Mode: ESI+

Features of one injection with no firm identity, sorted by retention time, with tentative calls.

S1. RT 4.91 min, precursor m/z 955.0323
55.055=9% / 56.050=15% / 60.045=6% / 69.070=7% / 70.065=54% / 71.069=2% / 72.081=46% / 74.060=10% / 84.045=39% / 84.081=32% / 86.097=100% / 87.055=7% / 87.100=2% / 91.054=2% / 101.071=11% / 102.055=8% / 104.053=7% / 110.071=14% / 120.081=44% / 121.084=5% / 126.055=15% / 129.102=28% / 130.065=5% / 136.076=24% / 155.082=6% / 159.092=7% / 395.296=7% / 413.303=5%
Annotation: By mass alone: 136.076 C8H10NO+, 129.102 C6H13N2O+, 120.081 C8H10N+, 86.097 C5H12N+, 84.081 C5H10N+, 84.045 C4H6NO+, 72.081 C4H10N+, 70.065 C4H8N+. Often a marker: 136.076 (tyrosine immonium), 120.081 (phenylalanine immonium), 86.097 (leucine or isoleucine immonium); isomers are possible.

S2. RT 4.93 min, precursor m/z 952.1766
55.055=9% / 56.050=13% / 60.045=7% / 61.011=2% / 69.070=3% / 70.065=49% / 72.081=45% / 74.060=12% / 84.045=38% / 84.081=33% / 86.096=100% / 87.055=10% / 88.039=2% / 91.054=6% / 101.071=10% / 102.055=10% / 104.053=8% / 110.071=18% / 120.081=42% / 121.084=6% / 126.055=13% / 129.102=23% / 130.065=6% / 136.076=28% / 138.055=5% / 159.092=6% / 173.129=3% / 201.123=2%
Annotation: By mass alone: 120.081 C8H10N+, 110.071 C5H8N3+, 86.096 C5H12N+, 84.081 C5H10N+, 84.045 C4H6NO+, 72.081 C4H10N+, 70.065 C4H8N+, 56.050 C3H6N+. Often a marker: 120.081 (phenylalanine immonium), 110.071 (histidine immonium), 86.096 (leucine or isoleucine immonium); isomers are possible.

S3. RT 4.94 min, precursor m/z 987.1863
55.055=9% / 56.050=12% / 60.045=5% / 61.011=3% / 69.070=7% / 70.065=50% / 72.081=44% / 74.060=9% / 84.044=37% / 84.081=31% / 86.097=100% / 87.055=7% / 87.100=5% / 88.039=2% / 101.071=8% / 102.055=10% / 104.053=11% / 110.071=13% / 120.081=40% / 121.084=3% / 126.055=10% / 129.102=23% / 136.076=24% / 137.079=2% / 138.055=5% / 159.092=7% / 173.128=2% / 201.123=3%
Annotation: By mass alone: 120.081 C8H10N+, 110.071 C5H8N3+, 86.097 C5H12N+, 84.081 C5H10N+, 84.044 C4H6NO+, 72.081 C4H10N+, 70.065 C4H8N+, 56.050 C3H6N+. Often a marker: 120.081 (phenylalanine immonium), 86.097 (leucine or isoleucine immonium), 84.081 (lysine or pipecolate immonium); isomers are possible.

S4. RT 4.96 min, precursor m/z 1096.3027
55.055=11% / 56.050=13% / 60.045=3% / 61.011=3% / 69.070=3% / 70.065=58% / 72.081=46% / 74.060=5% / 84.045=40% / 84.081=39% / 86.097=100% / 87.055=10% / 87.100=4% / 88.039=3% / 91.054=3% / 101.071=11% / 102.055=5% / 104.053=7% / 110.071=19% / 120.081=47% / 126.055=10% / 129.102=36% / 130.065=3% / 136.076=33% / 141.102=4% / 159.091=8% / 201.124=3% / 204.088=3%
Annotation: By mass alone: 120.081 C8H10N+, 86.097 C5H12N+, 84.081 C5H10N+, 84.045 C4H6NO+, 72.081 C4H10N+, 70.065 C4H8N+, 56.050 C3H6N+, 55.055 C4H7+. Often a marker: 120.081 (phenylalanine immonium), 86.097 (leucine or isoleucine immonium), 84.081 (lysine or pipecolate immonium); isomers are possible.

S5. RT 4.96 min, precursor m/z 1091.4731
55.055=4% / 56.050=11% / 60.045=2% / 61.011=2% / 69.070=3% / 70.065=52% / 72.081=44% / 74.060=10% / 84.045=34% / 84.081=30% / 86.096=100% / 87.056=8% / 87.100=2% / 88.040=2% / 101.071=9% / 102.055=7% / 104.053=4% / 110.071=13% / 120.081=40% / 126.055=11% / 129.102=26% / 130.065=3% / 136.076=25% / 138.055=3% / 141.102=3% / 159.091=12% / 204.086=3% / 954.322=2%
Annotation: By mass alone: 159.091 C10H11N2+, 120.081 C8H10N+, 110.071 C5H8N3+, 86.096 C5H12N+, 84.081 C5H10N+, 84.045 C4H6NO+, 72.081 C4H10N+, 70.065 C4H8N+. Often a marker: 120.081 (phenylalanine immonium), 86.096 (leucine or isoleucine immonium), 84.081 (lysine or pipecolate immonium); isomers are possible.

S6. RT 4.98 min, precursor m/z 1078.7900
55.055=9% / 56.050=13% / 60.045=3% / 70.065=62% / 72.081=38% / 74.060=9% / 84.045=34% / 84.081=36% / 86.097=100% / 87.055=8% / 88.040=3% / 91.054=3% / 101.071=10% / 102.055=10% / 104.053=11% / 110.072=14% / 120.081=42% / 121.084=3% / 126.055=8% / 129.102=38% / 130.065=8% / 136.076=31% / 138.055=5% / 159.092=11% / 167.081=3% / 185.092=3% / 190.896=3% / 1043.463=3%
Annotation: By mass alone: 136.076 C8H10NO+, 129.102 C6H13N2O+, 120.081 C8H10N+, 86.097 C5H12N+, 84.081 C5H10N+, 84.045 C4H6NO+, 72.081 C4H10N+, 70.065 C4H8N+. Often a marker: 136.076 (tyrosine immonium), 120.081 (phenylalanine immonium), 86.097 (leucine or isoleucine immonium); isomers are possible.

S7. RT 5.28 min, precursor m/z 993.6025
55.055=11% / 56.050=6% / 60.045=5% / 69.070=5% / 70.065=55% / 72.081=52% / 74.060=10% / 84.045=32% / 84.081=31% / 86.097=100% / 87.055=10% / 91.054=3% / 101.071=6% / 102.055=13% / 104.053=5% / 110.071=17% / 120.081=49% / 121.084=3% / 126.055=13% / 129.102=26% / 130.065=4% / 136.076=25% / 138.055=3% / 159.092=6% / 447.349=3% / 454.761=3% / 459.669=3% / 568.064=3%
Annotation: By mass alone: 129.102 C6H13N2O+, 120.081 C8H10N+, 102.055 C4H8NO2+, 86.097 C5H12N+, 84.081 C5H10N+, 84.045 C4H6NO+, 72.081 C4H10N+, 70.065 C4H8N+. Often a marker: 120.081 (phenylalanine immonium), 86.097 (leucine or isoleucine immonium), 84.081 (lysine or pipecolate immonium); isomers are possible.

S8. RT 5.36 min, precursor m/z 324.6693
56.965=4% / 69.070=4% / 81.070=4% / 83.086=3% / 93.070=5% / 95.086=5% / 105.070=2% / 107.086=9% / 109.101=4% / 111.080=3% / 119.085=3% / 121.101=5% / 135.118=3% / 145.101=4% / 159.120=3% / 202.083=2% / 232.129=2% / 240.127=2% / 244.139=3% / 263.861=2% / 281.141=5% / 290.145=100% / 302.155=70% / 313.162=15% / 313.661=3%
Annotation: By mass alone: 121.101 C9H13+, 107.086 C8H11+, 93.070 C7H9+.

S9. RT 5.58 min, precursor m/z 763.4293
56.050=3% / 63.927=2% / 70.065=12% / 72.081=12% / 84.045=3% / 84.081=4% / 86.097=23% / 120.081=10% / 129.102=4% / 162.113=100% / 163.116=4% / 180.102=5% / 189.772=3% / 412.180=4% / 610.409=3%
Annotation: By mass alone: 162.113 C7H16NO3+, 120.081 C8H10N+, 86.097 C5H12N+, 72.081 C4H10N+, 70.065 C4H8N+. Often a marker: 86.097 (leucine or isoleucine immonium); isomers are possible.

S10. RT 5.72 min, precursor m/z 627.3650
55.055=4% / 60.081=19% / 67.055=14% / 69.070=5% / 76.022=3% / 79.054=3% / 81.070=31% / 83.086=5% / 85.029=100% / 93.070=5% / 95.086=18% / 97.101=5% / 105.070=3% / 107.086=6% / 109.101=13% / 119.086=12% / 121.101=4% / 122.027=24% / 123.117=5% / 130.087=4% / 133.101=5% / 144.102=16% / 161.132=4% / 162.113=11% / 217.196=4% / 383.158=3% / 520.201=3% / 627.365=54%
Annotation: Candidate ion formulas, none certain: C35H51N2O8+ (93% of fragment height). By mass alone: 144.102 C7H14NO2+, 119.086 C9H11+, 109.101 C8H13+, 95.086 C7H11+, 85.029 C4H5O2+, 81.070 C6H9+, 67.055 C5H7+, 60.081 C3H10N+. Often a marker: 85.029 (the acylcarnitine marker); isomers are possible.

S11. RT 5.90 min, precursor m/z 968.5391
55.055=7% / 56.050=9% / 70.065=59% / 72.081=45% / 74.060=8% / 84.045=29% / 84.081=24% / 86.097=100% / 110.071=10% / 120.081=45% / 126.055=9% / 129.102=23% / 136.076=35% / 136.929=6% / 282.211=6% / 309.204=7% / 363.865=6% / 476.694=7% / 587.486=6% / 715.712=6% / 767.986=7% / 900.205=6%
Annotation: By mass alone: 129.102 C6H13N2O+, 120.081 C8H10N+, 110.071 C5H8N3+, 86.097 C5H12N+, 84.081 C5H10N+, 84.045 C4H6NO+, 72.081 C4H10N+, 70.065 C4H8N+. Often a marker: 120.081 (phenylalanine immonium), 86.097 (leucine or isoleucine immonium), 84.081 (lysine or pipecolate immonium); isomers are possible.

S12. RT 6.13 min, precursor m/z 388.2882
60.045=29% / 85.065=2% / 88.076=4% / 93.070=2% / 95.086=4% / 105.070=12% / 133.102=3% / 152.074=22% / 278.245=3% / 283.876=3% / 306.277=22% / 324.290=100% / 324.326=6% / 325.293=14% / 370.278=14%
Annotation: Candidate ion formulas, none certain: C21H42NO3S+ (84% of fragment height). The first would be C21H41NO3S as [M+H]+. Losses from the precursor: H2O to 370.278. By mass alone: 105.070 C8H9+, 60.045 C2H6NO+.

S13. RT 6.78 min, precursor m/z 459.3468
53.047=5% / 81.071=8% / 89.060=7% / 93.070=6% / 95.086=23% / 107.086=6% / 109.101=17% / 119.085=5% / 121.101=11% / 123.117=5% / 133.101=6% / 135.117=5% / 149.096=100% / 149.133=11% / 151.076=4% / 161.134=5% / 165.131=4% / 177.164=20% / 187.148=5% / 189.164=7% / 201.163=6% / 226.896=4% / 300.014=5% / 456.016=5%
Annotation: Ion C29H47O4+, likely [M+H]+ of C29H46O4; structure open. This scan alone may not settle the call. (p = 0.87)

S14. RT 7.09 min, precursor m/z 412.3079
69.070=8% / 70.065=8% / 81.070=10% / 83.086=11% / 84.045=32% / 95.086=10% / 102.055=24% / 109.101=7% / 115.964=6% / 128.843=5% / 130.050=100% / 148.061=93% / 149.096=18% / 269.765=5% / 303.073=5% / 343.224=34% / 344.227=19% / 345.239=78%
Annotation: Tentatively the lipid FA 18:1 amide of glutamic acid (C23H41NO5, [M+H]+). (p = 0.51)

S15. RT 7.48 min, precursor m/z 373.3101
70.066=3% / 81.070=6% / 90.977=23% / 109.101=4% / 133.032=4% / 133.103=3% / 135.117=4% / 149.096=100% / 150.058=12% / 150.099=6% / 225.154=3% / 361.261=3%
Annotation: Candidate ion formulas, none certain: C25H41O2+ (45% of fragment height). If C25H41O2+: assigned ions: 149.096 C10H13O+, 81.070 C6H9+.

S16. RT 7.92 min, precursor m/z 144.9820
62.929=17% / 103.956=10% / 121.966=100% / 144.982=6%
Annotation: Likely inorganic or metal-containing ion. (p = 0.80)
